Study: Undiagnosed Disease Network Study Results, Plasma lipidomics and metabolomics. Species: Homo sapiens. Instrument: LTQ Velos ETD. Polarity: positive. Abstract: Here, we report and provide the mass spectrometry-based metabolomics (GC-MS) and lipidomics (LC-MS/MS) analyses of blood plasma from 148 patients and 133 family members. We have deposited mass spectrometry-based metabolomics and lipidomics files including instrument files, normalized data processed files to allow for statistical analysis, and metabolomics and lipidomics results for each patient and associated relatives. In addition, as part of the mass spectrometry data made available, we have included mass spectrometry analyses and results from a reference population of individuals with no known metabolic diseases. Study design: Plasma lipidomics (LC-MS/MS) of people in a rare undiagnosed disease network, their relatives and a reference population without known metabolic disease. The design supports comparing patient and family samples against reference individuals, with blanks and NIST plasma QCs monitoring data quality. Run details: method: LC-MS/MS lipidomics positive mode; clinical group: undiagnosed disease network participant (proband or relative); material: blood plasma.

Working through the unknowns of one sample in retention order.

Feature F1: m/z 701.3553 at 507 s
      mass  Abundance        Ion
   401.209       9999 C20H34O6P+
   245.094       3606 C11H18O4P+
   241.063       2071 C11H14O4P+
   189.031       1368 C7H10O4P+
   301.156        316
   345.146        201
Call: Ion formula probably C35H59O10P2+. Estimated probability 0.75.

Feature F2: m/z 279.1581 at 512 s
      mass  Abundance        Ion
   149.023       9999  C8H5O3+
    95.085        990   C7H11+
   109.101        801   C8H13+
   123.116        571   C9H15+
   261.221        449
   137.132        358
   195.138        342
   177.126        316
   173.132        271
   209.153        254
   121.101        231
   163.112        228
   151.148        227
Call: [M+H]+ of C16H22O4; a weak lead is Dibutyl phthalate, CCCCOC(=O)c1ccccc1C(=O)OCCCC or something close to it. Estimated probability 0.50.
Candidates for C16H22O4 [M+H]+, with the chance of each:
Dibutyl phthalate, CCCCOC(=O)c1ccccc1C(=O)OCCCC 0.50
Diisobutyl phthalate, CC(C)COC(=O)c1ccccc1C(=O)OCC(C)C 0.07
MEHP, CCCCC(CC)COC(=O)c1ccccc1C(=O)O 0.05
other 0.38

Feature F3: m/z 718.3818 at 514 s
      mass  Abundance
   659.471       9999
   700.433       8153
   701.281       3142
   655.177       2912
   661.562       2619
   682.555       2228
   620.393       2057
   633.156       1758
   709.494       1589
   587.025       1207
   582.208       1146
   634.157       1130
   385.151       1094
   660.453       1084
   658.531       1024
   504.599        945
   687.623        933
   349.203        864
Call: Ion formula probably C35H62NO10P2+. Another ion of the same compound would help confirm this. Much of the strong signal is not assigned to this ion.

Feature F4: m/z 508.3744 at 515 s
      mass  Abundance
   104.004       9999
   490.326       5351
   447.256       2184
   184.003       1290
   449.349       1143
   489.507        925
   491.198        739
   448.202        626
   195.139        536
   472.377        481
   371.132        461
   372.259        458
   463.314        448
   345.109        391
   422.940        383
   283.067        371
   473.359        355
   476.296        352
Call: Ion formula probably C26H55NO6P+. Much of the strong signal is not assigned to this ion.

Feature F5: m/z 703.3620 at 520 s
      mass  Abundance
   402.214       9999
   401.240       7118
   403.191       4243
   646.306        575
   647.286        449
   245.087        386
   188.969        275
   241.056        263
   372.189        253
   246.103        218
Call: Ion formula probably C35H59O10P2+. The selected precursor is its M+2 isotope peak.

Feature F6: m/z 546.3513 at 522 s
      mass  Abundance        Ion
   487.279       9999 C23H45NaO7P+
   146.982       9984 C2H5NaO4P+
   341.305       6728 C21H41O3+
   546.353       2162 C26H54NNaO7P+ precursor
   363.287        316
   104.107        229
Call: Likely the lipid LPC 18:0 (C26H54NO7P, [M+Na]+). Estimated probability 0.74.

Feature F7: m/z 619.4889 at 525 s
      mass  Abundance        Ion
   619.490       9999 C36H68NaO6+ precursor
   339.250       6689 C18H36NaO4+
   337.235        401 C18H34NaO4+
   338.239        157
Call: Ion formula probably C36H68NaO6+. Estimated probability 0.90.

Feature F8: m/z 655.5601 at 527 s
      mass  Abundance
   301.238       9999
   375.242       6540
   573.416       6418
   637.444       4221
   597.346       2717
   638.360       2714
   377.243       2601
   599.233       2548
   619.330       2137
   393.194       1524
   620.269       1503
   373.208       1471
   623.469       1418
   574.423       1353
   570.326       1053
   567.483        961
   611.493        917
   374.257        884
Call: Ion formula probably C38H75N2O6+. This scan alone may not settle the call.

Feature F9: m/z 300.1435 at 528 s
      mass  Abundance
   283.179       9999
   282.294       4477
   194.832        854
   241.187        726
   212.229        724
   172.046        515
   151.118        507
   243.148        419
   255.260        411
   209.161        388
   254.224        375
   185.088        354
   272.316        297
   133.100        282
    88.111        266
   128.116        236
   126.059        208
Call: Ion formula probably C15H18N5O2+. This scan alone may not settle the call. Much of the strong signal is not assigned to this ion.

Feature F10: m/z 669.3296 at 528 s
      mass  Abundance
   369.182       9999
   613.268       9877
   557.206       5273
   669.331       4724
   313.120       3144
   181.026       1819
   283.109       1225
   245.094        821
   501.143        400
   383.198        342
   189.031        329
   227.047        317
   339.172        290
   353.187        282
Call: Ranked ion formulas (unconfirmed): C34H55O9P2+ 0.18. Precursor loses C4H8 to 613.268.

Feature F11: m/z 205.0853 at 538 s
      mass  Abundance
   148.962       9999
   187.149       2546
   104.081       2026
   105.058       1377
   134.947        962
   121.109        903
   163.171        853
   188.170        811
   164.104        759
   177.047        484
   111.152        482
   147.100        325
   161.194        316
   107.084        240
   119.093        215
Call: Ion formula probably C12H13O3+. This scan alone may not settle the call. Much of the strong signal is not assigned to this ion.

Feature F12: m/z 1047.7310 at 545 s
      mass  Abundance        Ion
   524.371       9999
   184.073       8402 C5H15NO4P+
   104.107       4992 C5H14NO+
   506.360       1562
   525.374       1321
   258.110        305
   125.000        258
   341.305        254
Call: Ion formula C52H109N2O14P2+; adduct and structure open. Estimated probability 0.99.

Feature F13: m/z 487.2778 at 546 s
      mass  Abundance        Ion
   341.225       9999 C19H34O3P+
   146.853       8190
   443.179       3235
   363.193       1779 C17H32O6P+
   469.385        733
   342.258        219
Call: Ion C23H45NaO7P+, likely [M+Na]+ of C23H45O7P; structure open. This scan alone may not settle the call. Estimated probability 0.84.
Candidates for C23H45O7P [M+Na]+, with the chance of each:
CCCCCCCCCCCCCCCCCC(=O)OCC(O)COP1(=O)OCCO1 (in silico) 0.15
other 0.85

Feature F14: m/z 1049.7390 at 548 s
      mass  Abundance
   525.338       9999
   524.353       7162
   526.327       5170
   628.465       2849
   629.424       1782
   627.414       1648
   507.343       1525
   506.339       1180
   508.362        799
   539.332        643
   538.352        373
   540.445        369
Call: Ion formula C52H109N2O14P2+; adduct and structure open. The selected precursor is its M+2 isotope peak.

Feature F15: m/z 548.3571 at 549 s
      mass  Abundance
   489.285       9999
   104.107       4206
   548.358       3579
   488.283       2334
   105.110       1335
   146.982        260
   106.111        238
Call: Ion formula probably C26H54NNaO7P+. The selected precursor is its M+2 isotope peak.
